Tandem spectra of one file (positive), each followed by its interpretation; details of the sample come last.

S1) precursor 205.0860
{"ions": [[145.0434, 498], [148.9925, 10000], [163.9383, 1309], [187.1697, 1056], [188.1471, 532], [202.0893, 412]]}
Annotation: Best ion formula, uncertain: C12H13O3+. This scan alone may not settle the call. Some main peaks are unassigned, so the spectrum may be mixed. RT = 1644 s

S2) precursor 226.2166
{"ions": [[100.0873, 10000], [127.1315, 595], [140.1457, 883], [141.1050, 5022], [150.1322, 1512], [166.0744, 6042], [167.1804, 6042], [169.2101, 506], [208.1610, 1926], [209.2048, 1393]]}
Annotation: Best ion formula, uncertain: C14H28NO+. This scan alone may not settle the call. RT = 1645 s

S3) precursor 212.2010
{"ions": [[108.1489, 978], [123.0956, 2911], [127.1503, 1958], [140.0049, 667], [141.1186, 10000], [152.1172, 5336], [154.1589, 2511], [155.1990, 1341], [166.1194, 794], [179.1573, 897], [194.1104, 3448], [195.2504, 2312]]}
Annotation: Best ion formula, uncertain: C13H26NO+. RT = 1645 s

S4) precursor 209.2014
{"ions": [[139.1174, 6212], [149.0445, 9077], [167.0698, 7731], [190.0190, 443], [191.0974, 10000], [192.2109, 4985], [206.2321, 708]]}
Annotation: The ion is C13H25N2+. This scan alone may not settle the call. RT = 1651 s

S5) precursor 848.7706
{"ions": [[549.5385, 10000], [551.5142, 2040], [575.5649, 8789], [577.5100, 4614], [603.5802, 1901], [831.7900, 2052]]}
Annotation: Best ion formula, uncertain: C53H102NO6+. RT = 1653 s

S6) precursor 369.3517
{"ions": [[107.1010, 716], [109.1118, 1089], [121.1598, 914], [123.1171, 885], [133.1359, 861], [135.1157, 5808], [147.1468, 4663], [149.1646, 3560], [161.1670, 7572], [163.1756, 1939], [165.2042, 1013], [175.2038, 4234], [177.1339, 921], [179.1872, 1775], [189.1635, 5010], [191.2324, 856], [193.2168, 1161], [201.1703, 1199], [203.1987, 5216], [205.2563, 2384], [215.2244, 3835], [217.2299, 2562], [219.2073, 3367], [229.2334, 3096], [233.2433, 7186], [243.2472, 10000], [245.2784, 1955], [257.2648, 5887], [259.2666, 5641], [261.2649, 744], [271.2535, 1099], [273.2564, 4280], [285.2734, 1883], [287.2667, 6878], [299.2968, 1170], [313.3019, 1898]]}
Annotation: Best ion formula, uncertain: C27H45+. This scan alone may not settle the call. Some main peaks are unassigned, so the spectrum may be mixed. RT = 1653 s

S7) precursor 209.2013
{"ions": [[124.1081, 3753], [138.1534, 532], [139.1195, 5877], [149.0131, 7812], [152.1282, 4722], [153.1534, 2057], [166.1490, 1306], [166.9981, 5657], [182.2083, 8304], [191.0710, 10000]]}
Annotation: The ion is C13H25N2+. This scan alone may not settle the call. RT = 1661 s

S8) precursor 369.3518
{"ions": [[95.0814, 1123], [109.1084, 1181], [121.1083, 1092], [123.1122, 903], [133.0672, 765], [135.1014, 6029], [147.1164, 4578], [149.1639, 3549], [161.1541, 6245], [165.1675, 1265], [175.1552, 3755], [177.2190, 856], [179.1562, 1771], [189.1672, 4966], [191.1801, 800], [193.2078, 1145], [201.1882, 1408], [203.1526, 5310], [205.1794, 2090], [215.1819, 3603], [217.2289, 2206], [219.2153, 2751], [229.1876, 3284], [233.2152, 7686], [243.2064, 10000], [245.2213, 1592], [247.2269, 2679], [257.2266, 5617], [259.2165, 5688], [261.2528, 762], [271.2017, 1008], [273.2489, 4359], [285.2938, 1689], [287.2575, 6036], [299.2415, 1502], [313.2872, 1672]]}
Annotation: Best ion formula, uncertain: C27H45+. This scan alone may not settle the call. Some main peaks are unassigned, so the spectrum may be mixed. RT = 1662 s

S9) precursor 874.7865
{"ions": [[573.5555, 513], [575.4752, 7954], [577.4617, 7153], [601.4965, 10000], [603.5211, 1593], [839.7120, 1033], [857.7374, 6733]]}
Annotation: The ion is C55H104NO6+. This scan alone may not settle the call. Some main peaks are unassigned, so the spectrum may be mixed. RT = 1663 s

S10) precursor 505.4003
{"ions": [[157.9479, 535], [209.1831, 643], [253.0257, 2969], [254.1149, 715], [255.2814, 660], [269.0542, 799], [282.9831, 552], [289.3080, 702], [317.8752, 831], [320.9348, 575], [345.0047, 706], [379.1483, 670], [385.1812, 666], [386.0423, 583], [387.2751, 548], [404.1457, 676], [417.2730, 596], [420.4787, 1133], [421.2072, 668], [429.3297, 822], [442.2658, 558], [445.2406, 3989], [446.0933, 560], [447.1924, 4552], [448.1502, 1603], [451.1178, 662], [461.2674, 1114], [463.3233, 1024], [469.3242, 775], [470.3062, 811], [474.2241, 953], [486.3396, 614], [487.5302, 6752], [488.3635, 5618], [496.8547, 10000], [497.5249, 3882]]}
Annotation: Best ion formula, uncertain: C30H53N2O4+. This scan alone may not settle the call. RT = 1663 s

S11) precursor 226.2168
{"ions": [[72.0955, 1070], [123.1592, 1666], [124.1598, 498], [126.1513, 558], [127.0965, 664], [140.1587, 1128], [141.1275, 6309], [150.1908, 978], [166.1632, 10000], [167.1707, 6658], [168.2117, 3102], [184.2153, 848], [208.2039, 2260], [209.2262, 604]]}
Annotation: Best ion formula, uncertain: C14H28NO+. RT = 1666 s

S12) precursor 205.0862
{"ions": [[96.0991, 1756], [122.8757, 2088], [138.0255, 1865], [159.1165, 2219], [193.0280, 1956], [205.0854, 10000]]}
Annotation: Best ion formula, uncertain: C12H13O3+. This scan alone may not settle the call. RT = 1666 s

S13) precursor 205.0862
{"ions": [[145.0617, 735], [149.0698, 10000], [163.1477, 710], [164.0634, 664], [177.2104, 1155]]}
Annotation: Best ion formula, uncertain: C12H13O3+. This scan alone may not settle the call. Some main peaks are unassigned, so the spectrum may be mixed. RT = 1667 s

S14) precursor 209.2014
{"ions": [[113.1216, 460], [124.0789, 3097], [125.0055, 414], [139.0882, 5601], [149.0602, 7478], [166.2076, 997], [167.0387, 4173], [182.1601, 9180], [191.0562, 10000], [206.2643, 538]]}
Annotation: The ion is C13H25N2+. This scan alone may not settle the call. RT = 1670 s

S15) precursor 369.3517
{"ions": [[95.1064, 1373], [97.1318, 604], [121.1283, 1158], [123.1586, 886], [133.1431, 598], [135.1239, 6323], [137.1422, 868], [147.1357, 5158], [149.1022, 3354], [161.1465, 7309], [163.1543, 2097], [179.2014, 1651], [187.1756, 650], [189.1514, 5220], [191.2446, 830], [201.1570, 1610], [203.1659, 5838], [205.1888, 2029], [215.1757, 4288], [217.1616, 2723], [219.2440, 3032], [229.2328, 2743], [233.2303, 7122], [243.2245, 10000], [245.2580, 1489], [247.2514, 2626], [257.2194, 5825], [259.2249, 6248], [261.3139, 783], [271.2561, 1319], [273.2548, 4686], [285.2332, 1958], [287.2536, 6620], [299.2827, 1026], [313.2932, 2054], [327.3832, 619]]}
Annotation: The ion is C27H45+. This scan alone may not settle the call. Some main peaks are unassigned, so the spectrum may be mixed. RT = 1672 s

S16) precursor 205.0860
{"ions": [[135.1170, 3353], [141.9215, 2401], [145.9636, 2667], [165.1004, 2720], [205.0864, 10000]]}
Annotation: The ion is C12H13O3+. This scan alone may not settle the call. RT = 1676 s

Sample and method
Instrument: LTQ Velos ETD
Method: lipidomics LC-MS/MS positive mode
Run type: pooled QC
Dataset: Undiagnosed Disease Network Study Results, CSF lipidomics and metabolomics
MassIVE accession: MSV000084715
